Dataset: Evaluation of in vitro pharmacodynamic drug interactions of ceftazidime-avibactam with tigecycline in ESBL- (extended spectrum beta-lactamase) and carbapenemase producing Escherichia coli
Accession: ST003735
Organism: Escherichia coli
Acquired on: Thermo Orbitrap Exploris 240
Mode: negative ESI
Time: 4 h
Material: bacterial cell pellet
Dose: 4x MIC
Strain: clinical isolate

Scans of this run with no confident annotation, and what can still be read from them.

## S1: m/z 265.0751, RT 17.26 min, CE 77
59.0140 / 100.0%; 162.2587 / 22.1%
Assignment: Ion formula probably C10H17O6S-. A better scan would help confirm this.
Peak formulas, by exact mass: m/z 59.0140 C2H3O2-

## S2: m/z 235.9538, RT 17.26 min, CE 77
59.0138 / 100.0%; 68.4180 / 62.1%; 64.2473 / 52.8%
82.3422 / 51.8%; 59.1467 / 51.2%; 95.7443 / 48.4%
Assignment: Likely inorganic or metal-containing ion. A better scan would help confirm this.

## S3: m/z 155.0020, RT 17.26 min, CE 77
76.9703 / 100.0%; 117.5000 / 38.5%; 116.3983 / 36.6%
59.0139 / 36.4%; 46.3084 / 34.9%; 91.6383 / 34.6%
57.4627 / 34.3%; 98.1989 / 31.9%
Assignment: Ion formula probably C3H7O5S-.

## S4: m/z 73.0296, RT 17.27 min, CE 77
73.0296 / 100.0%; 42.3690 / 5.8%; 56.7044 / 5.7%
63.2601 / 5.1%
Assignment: The ion is C3H5O2-. A better scan would help confirm this.

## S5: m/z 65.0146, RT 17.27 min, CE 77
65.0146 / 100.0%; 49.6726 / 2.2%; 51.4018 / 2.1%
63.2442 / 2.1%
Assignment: Ion formula probably C3HN2-. A better scan would help confirm this.

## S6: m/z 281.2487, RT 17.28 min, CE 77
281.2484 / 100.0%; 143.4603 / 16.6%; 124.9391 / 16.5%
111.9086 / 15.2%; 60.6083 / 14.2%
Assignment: Ion formula probably C18H33O2-. A better scan would help confirm this.

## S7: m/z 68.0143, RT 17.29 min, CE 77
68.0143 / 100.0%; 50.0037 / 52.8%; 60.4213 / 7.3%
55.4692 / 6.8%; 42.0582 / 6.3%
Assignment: Ion C3H2NO-, likely [M-H]- of C3H3NO; structure open. A better scan would help confirm this.
Peak formulas, by exact mass: m/z 50.0037 C3N- (H2O lost); m/z 68.0143 C3H2NO- (precursor)

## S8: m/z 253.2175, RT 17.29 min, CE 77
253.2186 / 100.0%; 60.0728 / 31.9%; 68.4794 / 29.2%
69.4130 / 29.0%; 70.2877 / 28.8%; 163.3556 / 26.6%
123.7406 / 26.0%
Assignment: Ion formula probably C16H29O2-. A better scan would help confirm this. Much of the strong signal is not assigned to this ion. The spectrum may be mixed.

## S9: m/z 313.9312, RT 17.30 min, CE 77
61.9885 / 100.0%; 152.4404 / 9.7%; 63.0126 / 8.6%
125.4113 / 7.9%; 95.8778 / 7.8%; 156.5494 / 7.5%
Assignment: Likely inorganic or metal-containing ion. A better scan would help confirm this.

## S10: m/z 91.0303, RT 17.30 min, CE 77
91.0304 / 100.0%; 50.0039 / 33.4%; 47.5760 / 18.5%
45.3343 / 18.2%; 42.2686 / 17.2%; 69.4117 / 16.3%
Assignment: The ion is C5H3N2-. A better scan would help confirm this.

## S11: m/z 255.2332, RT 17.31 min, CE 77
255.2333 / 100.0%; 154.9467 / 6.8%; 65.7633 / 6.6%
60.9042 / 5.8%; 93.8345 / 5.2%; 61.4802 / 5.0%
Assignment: The ion is C16H31O2-. A better scan would help confirm this.

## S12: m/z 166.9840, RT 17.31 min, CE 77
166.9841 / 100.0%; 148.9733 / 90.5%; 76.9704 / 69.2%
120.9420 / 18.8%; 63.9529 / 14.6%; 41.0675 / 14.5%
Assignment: Ion formula probably C4H7O3S2-.
Peak formulas, by exact mass: m/z 76.9704 CHO2S- (C3H6OS lost); m/z 120.9420 C2HO2S2- (C2H6O lost); m/z 148.9733 C4H5O2S2- (H2O lost); m/z 166.9841 C4H7O3S2- (precursor)

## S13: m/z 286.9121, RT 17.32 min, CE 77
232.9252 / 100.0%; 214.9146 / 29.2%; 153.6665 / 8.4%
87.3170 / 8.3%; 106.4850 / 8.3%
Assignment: Likely inorganic or metal-containing ion. A better scan would help confirm this.

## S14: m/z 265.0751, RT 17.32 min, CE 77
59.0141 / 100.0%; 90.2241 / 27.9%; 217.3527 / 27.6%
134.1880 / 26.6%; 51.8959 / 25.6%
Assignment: Ion formula probably C10H17O6S-. Much of the strong signal is not assigned to this ion.

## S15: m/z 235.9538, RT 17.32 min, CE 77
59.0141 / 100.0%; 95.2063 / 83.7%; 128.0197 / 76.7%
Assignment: Likely inorganic or metal-containing ion. A better scan would help confirm this.

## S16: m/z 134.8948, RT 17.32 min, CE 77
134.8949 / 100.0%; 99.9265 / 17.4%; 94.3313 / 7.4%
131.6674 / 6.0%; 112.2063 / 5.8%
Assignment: Likely inorganic or metal-containing ion. A better scan would help confirm this.

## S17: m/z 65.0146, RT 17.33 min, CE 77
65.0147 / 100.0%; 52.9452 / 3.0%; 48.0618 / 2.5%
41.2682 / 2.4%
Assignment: Ion formula probably C3HN2-. A better scan would help confirm this.

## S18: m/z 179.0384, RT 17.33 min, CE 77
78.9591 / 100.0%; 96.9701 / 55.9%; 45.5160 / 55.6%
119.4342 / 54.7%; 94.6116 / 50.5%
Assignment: Ion formula probably C6H11O4S-. A better scan would help confirm this. Much of the strong signal is not assigned to this ion.

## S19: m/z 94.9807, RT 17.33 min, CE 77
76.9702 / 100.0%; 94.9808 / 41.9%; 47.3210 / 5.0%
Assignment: Ion CH3O3S-, likely [M-H]- of CH4O3S; structure open. A better scan would help confirm this.
Chance of each structure for CH4O3S [M-H]-: Methanesulfonic acid, CS(=O)(=O)O (29%); C=S(=O)(O)O (5%); hydroxymethanesulfinic acid, O=S(O)CO (3%); other (63%)
Peak formulas, by exact mass: m/z 76.9702 CHO2S- (H2O lost); m/z 94.9808 CH3O3S- (precursor)
